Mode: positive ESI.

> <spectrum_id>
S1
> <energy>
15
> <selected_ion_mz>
311.1637
117.069 / 44 = C9H9+ (C11H14O3 lost)
128.062 / 100
129.071 / 82 = C10H9+ (C10H14O3 lost)
141.069 / 61 = C11H9+ (C9H14O3 lost)
145.103 / 54
147.085 / 46
149.134 / 43 = C11H17+ (C9H6O3 lost)
155.090 / 43
159.118 / 56 = C12H15+ (C8H8O3 lost)
195.121 / 57
197.094 / 83
211.149 / 40 = C16H19+ (C4H4O3 lost)
225.128 / 57 = C16H17O+ (C4H6O2 lost)
251.180 / 91
END
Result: Tentative composition C20H23O3+. Eluted at 5.9 min.

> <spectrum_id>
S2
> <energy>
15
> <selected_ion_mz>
664.3285
158.085 / 89
166.061 / 42
201.166 / 61 = C15H21+
205.117 / 60
207.088 / 49
244.976 / 57
251.032 / 57
256.178 / 100
267.105 / 63
291.087 / 42 = C15H15O6+
358.858 / 70
374.090 / 46
498.147 / 66
521.207 / 49
END
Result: Tentative composition C32H51NNaO12+. This scan alone may not settle the call. Eluted at 5.9 min.
Chance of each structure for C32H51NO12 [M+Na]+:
  CC(CCC(=O)NCC(=O)O)C1CCC2C3C(O)CC4CC(OC5OC(C(=O)O)C(O)C(O)C5O)CCC4(C)C3CC(O)C12C 0.22
  other 0.78

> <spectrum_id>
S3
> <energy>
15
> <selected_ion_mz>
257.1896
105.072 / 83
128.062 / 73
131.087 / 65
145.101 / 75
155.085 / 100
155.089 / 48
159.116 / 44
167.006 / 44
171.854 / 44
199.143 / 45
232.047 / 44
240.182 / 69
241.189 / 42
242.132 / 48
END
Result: Tentative composition C18H25O+. Some main peaks are unassigned, so the spectrum may be mixed. Eluted at 5.9 min.

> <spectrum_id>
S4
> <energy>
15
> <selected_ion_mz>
330.2269
105.070 / 73 = C8H9+
119.086 / 58 = C9H11+
123.043 / 74 = C7H7O2+
128.062 / 68
129.070 / 97 = C10H9+
131.086 / 91 = C10H11+ (C7H21NO5 lost)
137.060 / 80 = C8H9O2+ (C9H23NO3 lost)
161.059 / 87 = C10H9O2+ (C7H23NO3 lost)
169.100 / 56 = C13H13+ (C4H19NO5 lost)
233.095 / 99
235.112 / 87
249.130 / 64
251.104 / 59
293.153 / 100
END
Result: Tentative composition C17H32NO5+. This scan alone may not settle the call. Eluted at 6.0 min.

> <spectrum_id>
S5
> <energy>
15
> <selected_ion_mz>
477.1710
285.105 / 2
300.126 / 2
300.156 / 7
301.140 / 62 = C16H22NaO4+ (C6H8O6 lost)
302.143 / 11
303.092 / 3
303.121 / 5
304.120 / 2
477.172 / 100 = precursor
END
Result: Tentatively alpha-CEHC glucuronide, Cc1c(C)c2c(c(C)c1OC1OC(C(=O)O)C(O)C(O)C1O)CCC(C)(CCC(=O)O)O2 or a related isomer (C22H30O10, [M+Na]+). Class: Organooxygen compounds. Eluted at 6.0 min.
Chance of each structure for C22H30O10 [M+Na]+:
  alpha-CEHC glucuronide, Cc1c(C)c2c(c(C)c1OC1OC(C(=O)O)C(O)C(O)C1O)CCC(C)(CCC(=O)O)O2 0.20
  other 0.80

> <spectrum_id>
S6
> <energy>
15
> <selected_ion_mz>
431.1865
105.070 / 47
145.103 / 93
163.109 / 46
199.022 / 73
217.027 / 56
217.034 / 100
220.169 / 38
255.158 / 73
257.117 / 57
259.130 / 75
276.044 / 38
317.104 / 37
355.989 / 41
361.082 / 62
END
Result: Small ions: 105.070 C8H9+. Eluted at 6.0 min.

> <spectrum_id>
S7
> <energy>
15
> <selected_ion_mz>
312.2161
105.070 / 6 = C8H9+
106.074 / 7
111.035 / 6
121.102 / 7 = C9H13+ (C8H17NO4 lost)
122.933 / 6
123.117 / 100 = C9H15+ (C8H15NO4 lost)
124.121 / 12
131.084 / 6
132.090 / 8
133.068 / 6
144.101 / 30 = C7H14NO2+ (C10H16O2 lost)
149.021 / 6
253.144 / 24 = C14H21O4+ (C3H9N lost)
312.215 / 77 = precursor
END
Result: Tentative composition C17H30NO4+. This scan alone may not settle the call. Eluted at 6.1 min.

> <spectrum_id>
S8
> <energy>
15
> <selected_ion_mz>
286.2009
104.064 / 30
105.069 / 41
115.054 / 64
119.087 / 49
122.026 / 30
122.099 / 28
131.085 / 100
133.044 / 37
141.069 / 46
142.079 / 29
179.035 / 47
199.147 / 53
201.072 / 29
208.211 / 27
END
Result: Tentative composition C15H28NO4+. Some main peaks are unassigned, so the spectrum may be mixed. Eluted at 6.1 min.

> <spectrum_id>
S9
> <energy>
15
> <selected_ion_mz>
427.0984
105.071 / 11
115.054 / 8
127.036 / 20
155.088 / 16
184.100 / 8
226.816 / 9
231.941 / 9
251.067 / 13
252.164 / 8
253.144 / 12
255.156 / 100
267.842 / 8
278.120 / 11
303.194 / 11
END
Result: Losses from the precursor: C6H8O6 to 251.067. Small ions: 115.054 C9H7+, 105.071 C8H9+. Eluted at 6.1 min.

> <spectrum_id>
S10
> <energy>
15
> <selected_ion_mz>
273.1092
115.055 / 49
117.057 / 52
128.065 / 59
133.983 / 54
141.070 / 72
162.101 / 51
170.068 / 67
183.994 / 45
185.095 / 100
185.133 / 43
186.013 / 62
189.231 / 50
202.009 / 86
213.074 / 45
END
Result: Tentative composition C14H18NaO4+. Another ion of the same compound would help confirm this. Some main peaks are unassigned, so the spectrum may be mixed. Eluted at 6.1 min.

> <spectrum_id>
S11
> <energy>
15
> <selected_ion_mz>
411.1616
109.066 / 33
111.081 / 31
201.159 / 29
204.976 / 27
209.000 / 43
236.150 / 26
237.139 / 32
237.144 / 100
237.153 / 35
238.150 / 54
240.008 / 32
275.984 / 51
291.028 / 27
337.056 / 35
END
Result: Small ions: 109.066 C7H9O+. Eluted at 6.2 min.

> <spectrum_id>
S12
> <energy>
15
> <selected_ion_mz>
310.2005
105.070 / 15 = C8H9+
107.050 / 24 = C7H7O+
107.086 / 11 = C8H11+
121.065 / 7 = C8H9O+ (C9H19NO3 lost)
121.101 / 31 = C9H13+ (C8H15NO4 lost)
129.899 / 7
131.085 / 27 = C10H11+ (C7H17NO4 lost)
144.102 / 66 = C7H14NO2+ (C10H14O2 lost)
149.097 / 17 = C10H13O+ (C7H15NO3 lost)
167.104 / 9
209.874 / 41
250.898 / 12
251.128 / 11 = C14H19O4+ (C3H9N lost)
310.200 / 100 = precursor
END
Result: Tentative composition C17H28NO4+. Eluted at 6.2 min.

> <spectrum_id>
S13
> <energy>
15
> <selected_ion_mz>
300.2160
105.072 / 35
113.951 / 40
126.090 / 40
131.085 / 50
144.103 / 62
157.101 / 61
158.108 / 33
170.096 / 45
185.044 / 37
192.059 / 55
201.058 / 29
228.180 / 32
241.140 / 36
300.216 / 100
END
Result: The ion is C16H30NO4+. This scan alone may not settle the call. Eluted at 6.2 min.

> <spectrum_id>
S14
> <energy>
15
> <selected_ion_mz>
475.2449
123.116 / 15 = C9H15+
130.088 / 12
144.102 / 19 = C7H14NO2+
164.040 / 7
167.039 / 10
169.125 / 9
175.039 / 27 = C10H7O3+
253.145 / 27
299.091 / 12 = C9H19N2O7S+ (C13H20 lost)
301.135 / 23
301.143 / 21 = C10H25N2O6S+ (C12H14O lost)
302.141 / 11
303.155 / 39 = C13H23N2O6+ (C9H16OS lost)
475.246 / 100 = precursor
END
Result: Ion C22H39N2O7S+, likely [M+H]+ of C22H38N2O7S; structure open. This scan alone may not settle the call. Eluted at 6.2 min.
Chance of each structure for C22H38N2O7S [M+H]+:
  CCCCCC=CC(CC(=O)OC(CC(=O)[O-])C[N+](C)(C)C)SCC(NC(C)=O)C(=O)O (in silico) 0.12
  other 0.88

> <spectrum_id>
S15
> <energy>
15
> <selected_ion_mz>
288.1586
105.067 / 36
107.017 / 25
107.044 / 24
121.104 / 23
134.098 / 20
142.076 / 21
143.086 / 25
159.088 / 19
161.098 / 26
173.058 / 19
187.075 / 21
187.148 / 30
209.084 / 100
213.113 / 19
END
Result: Tentative composition C17H22NO3+. Some main peaks are unassigned, so the spectrum may be mixed. Eluted at 6.2 min.

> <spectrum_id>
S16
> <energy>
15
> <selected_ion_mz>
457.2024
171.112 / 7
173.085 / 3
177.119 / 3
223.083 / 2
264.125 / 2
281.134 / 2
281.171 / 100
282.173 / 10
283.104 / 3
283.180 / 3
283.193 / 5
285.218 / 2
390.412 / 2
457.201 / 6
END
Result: Likely metal adduct ion. Eluted at 6.3 min.

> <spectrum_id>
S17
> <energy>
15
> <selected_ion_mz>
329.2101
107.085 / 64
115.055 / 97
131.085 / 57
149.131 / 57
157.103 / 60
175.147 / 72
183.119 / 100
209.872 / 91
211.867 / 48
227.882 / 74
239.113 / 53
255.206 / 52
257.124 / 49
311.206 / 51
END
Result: The ion is C21H29O3+. Another ion of the same compound would help confirm this. Some main peaks are unassigned, so the spectrum may be mixed. Eluted at 6.4 min.

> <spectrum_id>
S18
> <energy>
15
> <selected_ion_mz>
251.1273
105.070 / 62 = C8H9+ (C6H10O4 lost)
128.062 / 87
130.071 / 30
131.085 / 37 = C10H11+ (C4H8O4 lost)
141.069 / 48 = C11H9+ (C3H10O4 lost)
142.079 / 30
143.086 / 93 = C11H11+ (C3H8O4 lost)
153.068 / 31
155.086 / 100 = C12H11+ (C2H8O4 lost)
157.101 / 69 = C12H13+ (C2H6O4 lost)
159.116 / 67 = C12H15+ (C2H4O4 lost)
167.085 / 34 = C13H11+ (CH8O4 lost)
183.116 / 34
197.131 / 60
END
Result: Tentative composition C14H19O4+. Eluted at 6.4 min.

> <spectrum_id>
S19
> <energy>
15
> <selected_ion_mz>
412.2827
105.070 / 60 = C8H9+
120.081 / 43 = C8H10N+
131.086 / 33 = C10H11+
145.101 / 38 = C11H13+
157.101 / 67 = C12H13+
171.117 / 48 = C13H15+
183.116 / 40 = C14H15+
199.149 / 36 = C15H19+
209.132 / 77 = C16H17+
213.164 / 42 = C16H21+ (C10H17NO3 lost)
237.143 / 36
319.240 / 86 = C24H31+ (C2H7NO3 lost)
337.251 / 100 = C24H33O+ (C2H5NO2 lost)
412.284 / 91 = precursor
END
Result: Ion C26H38NO3+, likely [M+H-2H2O]+ of C26H41NO5; structure open. Class: Steroids and steroid derivatives. Eluted at 6.4 min.

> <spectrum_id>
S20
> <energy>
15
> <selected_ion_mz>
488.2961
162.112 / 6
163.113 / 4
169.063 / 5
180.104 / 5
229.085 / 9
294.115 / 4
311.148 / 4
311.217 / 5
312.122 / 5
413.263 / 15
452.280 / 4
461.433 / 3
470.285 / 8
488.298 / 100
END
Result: Losses from the precursor: H2O to 470.285, C2H5NO2 to 413.263. Eluted at 6.4 min.

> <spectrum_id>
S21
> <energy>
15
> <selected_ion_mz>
290.1410
105.069 / 9 = C8H9+ (C8H11NO4 lost)
115.054 / 100 = C9H7+ (C7H13NO4 lost)
116.059 / 10
143.049 / 32 = C10H7O+ (C6H13NO3 lost)
143.087 / 7 = C11H11+ (C5H9NO4 lost)
145.101 / 7 = C11H13+ (C5H7NO4 lost)
159.042 / 7
159.047 / 6
171.041 / 8
171.045 / 9 = C11H7O2+ (C5H13NO2 lost)
199.150 / 7
201.054 / 94 = C12H9O3+ (C4H11NO lost)
202.059 / 23
249.160 / 6
END
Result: Tentative composition C16H20NO4+. This scan alone may not settle the call. Eluted at 6.4 min.

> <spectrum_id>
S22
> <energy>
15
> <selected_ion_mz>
326.1954
109.028 / 6 = C6H5O2+
144.101 / 4
165.091 / 100 = C10H13O2+ (C7H15NO3 lost)
166.095 / 8
183.102 / 83 = C10H15O3+ (C7H13NO2 lost)
184.104 / 9
267.122 / 7 = C14H19O5+ (C3H9N lost)
326.197 / 8 = precursor
END
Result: Tentative composition C17H28NO5+. Eluted at 6.5 min.

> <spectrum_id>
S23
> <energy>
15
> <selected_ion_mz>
336.2159
105.070 / 100 = C8H9+
106.074 / 13
109.065 / 17 = C7H9O+
117.070 / 18 = C9H9+
119.087 / 45 = C9H11+
121.065 / 11 = C8H9O+
133.065 / 11 = C9H9O+
133.098 / 15
144.103 / 20 = C7H14NO2+ (C12H16O2 lost)
147.116 / 66 = C11H15+ (C8H15NO4 lost)
147.121 / 20
175.111 / 25 = C12H15O+ (C7H15NO3 lost)
277.141 / 24
336.218 / 73 = precursor
END
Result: Ion C19H30NO4+, likely [M+H]+ of C19H29NO4; structure open. Eluted at 6.5 min.

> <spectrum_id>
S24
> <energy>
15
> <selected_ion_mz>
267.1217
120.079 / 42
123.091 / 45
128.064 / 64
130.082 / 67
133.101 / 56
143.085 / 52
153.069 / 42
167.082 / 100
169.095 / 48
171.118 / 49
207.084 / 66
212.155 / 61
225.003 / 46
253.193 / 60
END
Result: Unassigned. Eluted at 6.5 min.

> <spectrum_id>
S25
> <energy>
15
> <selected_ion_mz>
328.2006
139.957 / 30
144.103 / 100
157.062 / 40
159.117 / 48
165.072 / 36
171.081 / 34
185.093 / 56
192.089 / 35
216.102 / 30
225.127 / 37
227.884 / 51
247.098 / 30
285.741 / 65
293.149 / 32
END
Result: Small ions: 159.117 C12H15+. Eluted at 6.5 min.

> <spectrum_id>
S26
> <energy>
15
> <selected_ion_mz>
302.2318
123.118 / 10 = C9H15+ (C7H17NO4 lost)
129.078 / 4
144.103 / 35 = C7H14NO2+ (C9H18O2 lost)
145.107 / 3
151.107 / 2
160.142 / 2
170.113 / 2
180.099 / 2
206.256 / 2
240.270 / 3
243.158 / 32 = C13H23O4+ (C3H9N lost)
244.162 / 6
245.168 / 2
302.233 / 100 = precursor
END
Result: Likely the lipid CAR 9:0 (C16H31NO4, [M+H]+). Eluted at 6.5 min.

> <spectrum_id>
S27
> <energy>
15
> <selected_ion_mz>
429.1138
107.086 / 3
145.101 / 4 = C11H13+
157.102 / 6 = C12H13+
159.117 / 7 = C12H15+
185.097 / 9 = C13H13O+
199.023 / 4
199.149 / 4 = C15H19+
211.146 / 4
253.083 / 100 = C14H14NaO3+ (C6H8O6 lost)
254.085 / 17
299.847 / 4
319.241 / 4
337.252 / 6
429.110 / 10
END
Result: Tentative composition C20H22NaO9+. This scan alone may not settle the call. Eluted at 6.5 min.

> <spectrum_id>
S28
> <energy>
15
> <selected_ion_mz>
356.2421
107.087 / 33 = C8H11+
109.100 / 13 = C8H13+
123.045 / 12 = C7H7O2+
135.117 / 100 = C10H15+
143.087 / 12
144.099 / 19
145.103 / 13
151.112 / 24 = C10H15O+
161.133 / 12 = C12H17+ (C7H17NO5 lost)
225.061 / 13
241.109 / 12 = C12H17O5+ (C7H17N lost)
276.109 / 21
281.224 / 16
356.243 / 47 = precursor
END
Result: Tentative composition C19H34NO5+. This scan alone may not settle the call. Eluted at 6.6 min.

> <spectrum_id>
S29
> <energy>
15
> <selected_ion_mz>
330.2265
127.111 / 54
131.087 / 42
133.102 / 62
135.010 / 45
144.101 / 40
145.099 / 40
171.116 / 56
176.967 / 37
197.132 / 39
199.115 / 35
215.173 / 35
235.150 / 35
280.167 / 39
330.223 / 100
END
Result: Tentative composition C17H32NO5+. Another ion of the same compound would help confirm this. Eluted at 6.6 min.

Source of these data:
Mass spectrometer: Waters SYNAPT G2-S
